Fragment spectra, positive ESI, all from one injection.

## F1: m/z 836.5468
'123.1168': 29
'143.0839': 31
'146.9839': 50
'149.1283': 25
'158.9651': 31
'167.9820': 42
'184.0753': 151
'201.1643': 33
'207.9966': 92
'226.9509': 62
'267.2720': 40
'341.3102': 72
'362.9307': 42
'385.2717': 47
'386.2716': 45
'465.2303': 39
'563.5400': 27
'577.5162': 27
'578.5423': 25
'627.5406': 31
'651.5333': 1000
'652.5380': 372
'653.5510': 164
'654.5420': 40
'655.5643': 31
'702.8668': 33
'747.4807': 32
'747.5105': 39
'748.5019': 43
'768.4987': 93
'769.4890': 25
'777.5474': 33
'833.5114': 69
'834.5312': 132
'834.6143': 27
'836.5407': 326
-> Composition C46H79NO10P+; not identified further. Observed at 14.6 min.

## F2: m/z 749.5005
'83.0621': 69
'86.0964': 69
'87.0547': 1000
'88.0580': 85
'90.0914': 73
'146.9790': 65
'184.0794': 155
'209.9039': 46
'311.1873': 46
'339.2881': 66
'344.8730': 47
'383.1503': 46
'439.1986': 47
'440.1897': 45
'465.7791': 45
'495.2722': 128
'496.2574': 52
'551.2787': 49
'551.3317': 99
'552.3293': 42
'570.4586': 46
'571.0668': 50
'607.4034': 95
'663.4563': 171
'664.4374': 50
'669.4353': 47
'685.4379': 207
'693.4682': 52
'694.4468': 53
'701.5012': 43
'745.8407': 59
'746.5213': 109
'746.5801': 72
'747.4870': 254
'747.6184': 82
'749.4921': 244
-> Small ions: 90.0914 C4H12NO+, 87.0547 C3H7N2O+, 86.0964 C5H12N+. Formula: undetermined. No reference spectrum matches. Observed at 14.4 min.

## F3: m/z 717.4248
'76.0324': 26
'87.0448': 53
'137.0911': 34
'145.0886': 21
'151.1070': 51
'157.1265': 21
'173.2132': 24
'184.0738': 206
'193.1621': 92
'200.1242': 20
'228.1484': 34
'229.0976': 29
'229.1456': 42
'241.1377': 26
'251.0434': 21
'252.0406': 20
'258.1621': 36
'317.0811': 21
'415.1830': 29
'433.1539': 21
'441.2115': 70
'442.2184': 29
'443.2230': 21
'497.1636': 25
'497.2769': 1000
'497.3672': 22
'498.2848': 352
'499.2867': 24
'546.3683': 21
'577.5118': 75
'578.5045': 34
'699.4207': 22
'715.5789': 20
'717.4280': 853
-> Small ions: 151.1070 C5H15N2O3+, 87.0448 C4H7O2+. Formula: undetermined. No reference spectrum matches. Observed at 13.1 min.

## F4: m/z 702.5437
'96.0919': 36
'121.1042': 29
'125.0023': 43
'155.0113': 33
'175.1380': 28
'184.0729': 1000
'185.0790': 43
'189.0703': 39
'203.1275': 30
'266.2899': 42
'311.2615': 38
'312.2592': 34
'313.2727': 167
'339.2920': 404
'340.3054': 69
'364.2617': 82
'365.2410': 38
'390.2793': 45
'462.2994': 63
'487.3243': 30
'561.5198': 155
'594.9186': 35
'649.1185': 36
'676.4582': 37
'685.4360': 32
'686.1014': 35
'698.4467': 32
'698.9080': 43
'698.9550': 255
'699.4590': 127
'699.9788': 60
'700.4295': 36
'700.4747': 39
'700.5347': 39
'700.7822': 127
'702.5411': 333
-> Best ion formula, uncertain: C39H77NO7P+. A better scan would help confirm this. Observed at 13.5 min.
Peak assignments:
184.0729 C5H15NO4P+
313.2727 C19H37O3+
390.2793 C20H41NO4P+
462.2994 C23H45NO6P+
702.5411 precursor

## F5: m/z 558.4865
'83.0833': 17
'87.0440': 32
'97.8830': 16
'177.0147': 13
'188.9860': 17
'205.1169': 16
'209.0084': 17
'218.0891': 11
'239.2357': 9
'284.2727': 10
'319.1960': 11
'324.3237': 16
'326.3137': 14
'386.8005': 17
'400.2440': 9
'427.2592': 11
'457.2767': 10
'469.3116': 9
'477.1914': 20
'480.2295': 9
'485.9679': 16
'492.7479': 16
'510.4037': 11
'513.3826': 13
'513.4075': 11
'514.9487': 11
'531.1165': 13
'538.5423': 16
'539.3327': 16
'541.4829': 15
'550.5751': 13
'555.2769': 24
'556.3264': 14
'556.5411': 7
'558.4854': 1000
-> Composition C34H65NNaO3+; not identified further. Another ion of the same compound would help confirm this. Observed at 13.0 min.

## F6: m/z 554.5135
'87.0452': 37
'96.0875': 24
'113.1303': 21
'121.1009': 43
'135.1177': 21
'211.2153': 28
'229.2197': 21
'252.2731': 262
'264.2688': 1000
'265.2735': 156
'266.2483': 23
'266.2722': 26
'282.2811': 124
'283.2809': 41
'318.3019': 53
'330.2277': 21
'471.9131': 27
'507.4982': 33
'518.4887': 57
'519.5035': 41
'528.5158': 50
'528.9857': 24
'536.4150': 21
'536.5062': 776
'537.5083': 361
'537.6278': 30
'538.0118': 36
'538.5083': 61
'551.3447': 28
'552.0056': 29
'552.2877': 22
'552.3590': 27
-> A weak lead: Cer 34:1;O3, C34H67NO4, [M+H]+. A better scan would help confirm this. Observed at 13.1 min.
Peak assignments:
121.1009 C9H13+
264.2688 C18H34N+
282.2811 C18H36NO+
318.3019 C18H40NO3+
536.5062 C34H66NO3+ (H2O lost)

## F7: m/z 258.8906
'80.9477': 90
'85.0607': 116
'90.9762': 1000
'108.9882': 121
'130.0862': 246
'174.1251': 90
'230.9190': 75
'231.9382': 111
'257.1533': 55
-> Reads as inorganic or metal-containing ion. A better scan would help confirm this. Observed at 14.4 min.

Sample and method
Source: Mus musculus
Mass spectrometer: Bruker impact HD (Q-TOF)
Preparation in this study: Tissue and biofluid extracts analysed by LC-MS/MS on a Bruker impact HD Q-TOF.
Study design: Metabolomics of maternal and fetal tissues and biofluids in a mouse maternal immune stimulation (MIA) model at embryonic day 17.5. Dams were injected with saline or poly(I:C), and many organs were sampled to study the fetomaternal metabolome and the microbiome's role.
This injection: treatment: poly(I:C) (maternal immune stimulation); time: embryonic day 17.5; material: fetal intestine
Dataset: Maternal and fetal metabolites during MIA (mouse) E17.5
Tags: Microbiome, pregnancy, fetomaternal
